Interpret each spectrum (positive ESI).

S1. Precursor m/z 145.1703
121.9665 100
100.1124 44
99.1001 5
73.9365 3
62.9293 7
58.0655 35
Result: C8H21N2+; most likely C8H20N2 as [M+H]+. No structure assigned. Some main peaks are unassigned, so the spectrum may be mixed. RT 7.4 min. CE 30.

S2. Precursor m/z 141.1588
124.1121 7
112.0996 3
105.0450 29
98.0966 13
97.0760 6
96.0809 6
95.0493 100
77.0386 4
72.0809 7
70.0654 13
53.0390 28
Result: No formula scored well. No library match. The spectrum may be mixed. RT 7.3 min. CE 30.

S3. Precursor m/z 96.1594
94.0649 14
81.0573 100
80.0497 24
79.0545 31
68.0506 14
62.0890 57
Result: No formula scored well. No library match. RT 7.4 min. CE 30.

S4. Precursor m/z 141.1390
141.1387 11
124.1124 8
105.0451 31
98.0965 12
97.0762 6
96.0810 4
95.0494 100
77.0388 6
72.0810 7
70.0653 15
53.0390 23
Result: C8H17N2+; most likely C8H16N2 as [M+H]+. No structure assigned. Some main peaks are unassigned, so the spectrum may be mixed. The spectrum may be mixed. RT 7.3 min. CE 30.

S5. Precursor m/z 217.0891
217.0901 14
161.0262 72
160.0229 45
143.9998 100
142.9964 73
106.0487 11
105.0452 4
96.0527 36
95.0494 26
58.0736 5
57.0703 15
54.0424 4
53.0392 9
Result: Likely magnesium adduct ion: MgC4H16N3O4Na+. (p = 0.55). RT 7.2 min. CE 30.

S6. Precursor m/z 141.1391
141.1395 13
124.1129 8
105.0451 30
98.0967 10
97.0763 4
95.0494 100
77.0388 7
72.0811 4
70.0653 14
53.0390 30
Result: C8H17N2+; most likely C8H16N2 as [M+H]+. No structure assigned. Some main peaks are unassigned, so the spectrum may be mixed. The spectrum may be mixed. RT 7.2 min. CE 30.

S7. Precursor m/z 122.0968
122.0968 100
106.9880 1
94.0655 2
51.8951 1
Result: C8H12N+; most likely C8H11N as [M+H]+. No structure assigned. RT 7.2 min. CE 30.

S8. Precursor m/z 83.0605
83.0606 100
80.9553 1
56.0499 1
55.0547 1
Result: C4H7N2+; most likely C4H6N2 as [M+H]+. No structure assigned. RT 7.1 min. CE 30.

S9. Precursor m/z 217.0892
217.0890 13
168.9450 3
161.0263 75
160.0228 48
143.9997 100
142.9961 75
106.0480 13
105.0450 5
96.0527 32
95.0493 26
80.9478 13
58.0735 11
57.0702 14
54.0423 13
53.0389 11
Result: Likely magnesium adduct ion: MgC4H16N3O4Na+. (p = 0.55). RT 7.3 min. CE 30.

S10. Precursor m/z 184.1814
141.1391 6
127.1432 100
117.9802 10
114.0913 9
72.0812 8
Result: Composition C10H22N3+; not identified further. A better scan would help confirm this. Some main peaks are unassigned, so the spectrum may be mixed. RT 7.3 min. CE 30.

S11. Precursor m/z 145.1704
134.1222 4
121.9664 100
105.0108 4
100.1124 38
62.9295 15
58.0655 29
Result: C8H21N2+; most likely C8H20N2 as [M+H]+. No structure assigned. The spectrum may be mixed. RT 7.2 min. CE 30.

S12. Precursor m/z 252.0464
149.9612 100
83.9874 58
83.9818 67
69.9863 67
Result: Reads as inorganic or metal-containing ion. (p = 0.65). RT 7.2 min. CE 30.

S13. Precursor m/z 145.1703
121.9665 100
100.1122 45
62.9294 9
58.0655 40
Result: Tentative composition C8H21N2+. Some main peaks are unassigned, so the spectrum may be mixed. The spectrum may be mixed. RT 7.3 min. CE 30.

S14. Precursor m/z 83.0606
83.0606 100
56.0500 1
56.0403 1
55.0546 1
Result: C4H7N2+; most likely C4H6N2 as [M+H]+. No structure assigned. RT 7.3 min. CE 30.

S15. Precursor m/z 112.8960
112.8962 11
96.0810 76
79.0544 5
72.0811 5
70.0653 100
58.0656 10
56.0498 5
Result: No formula scored well. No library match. The spectrum may be mixed. RT 7.1 min. CE 30.

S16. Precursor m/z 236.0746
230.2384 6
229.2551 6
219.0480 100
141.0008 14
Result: Tentative composition C12H14NO2S+. (p = 0.88). RT 7.2 min. CE 30.
Peak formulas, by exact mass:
- 141.0008 = C6H5O2S+
- 219.0480 = C12H11O2S+

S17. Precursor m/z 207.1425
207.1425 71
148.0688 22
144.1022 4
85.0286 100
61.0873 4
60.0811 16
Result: Mass differences fit C3H9N to 148.0688. No formula scored well. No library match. RT 7.2 min. CE 30.

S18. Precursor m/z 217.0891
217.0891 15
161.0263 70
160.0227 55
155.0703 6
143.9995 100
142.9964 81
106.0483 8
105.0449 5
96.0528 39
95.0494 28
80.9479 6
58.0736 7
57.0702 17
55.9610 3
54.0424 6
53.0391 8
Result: Likely magnesium adduct ion: MgC4H16N3O4Na+. (p = 0.55). RT 7.3 min. CE 30.

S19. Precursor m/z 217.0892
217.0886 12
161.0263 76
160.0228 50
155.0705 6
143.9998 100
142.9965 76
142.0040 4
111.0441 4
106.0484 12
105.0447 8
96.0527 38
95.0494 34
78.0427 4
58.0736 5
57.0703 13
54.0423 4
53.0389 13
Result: Likely magnesium adduct ion: MgC4H16N3O4Na+. (p = 0.55). RT 7.2 min. CE 30.

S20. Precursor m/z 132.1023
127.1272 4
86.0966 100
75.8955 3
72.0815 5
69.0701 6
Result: [M+H]+ of C6H13NO2; a weak lead is Leucine, CC(C)CC(N)C(=O)O or something close to it. Class: Carboxylic acids and derivatives. (p = 0.55). RT 7.4 min. CE 30.
Ranked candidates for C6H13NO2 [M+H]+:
- Leucine, CC(C)CC(N)C(=O)O, p=0.55
- Isoleucine, CCC(C)C(N)C(=O)O, p=0.09
- not listed, p=0.36
Peak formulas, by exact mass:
- 69.0701 = C5H9+
- 72.0815 = C4H10N+
- 86.0966 = C5H12N+

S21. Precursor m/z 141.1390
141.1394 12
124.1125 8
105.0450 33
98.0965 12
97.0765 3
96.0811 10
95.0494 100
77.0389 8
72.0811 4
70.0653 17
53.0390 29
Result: C8H17N2+; most likely C8H16N2 as [M+H]+. No structure assigned. Some main peaks are unassigned, so the spectrum may be mixed. The spectrum may be mixed. RT 7.3 min. CE 30.

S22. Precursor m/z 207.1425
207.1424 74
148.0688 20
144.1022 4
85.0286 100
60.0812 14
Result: Mass differences fit C3H9N to 148.0688. No formula scored well. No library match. RT 7.4 min. CE 30.

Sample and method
Organism: Homo sapiens
Mass spectrometer: Thermo Q Exactive Plus Orbitrap
Time: time point 6
Method: HILIC, positive mode
Material: jejunum lumen supernatant
This injection: factor: Time point 6
Dataset: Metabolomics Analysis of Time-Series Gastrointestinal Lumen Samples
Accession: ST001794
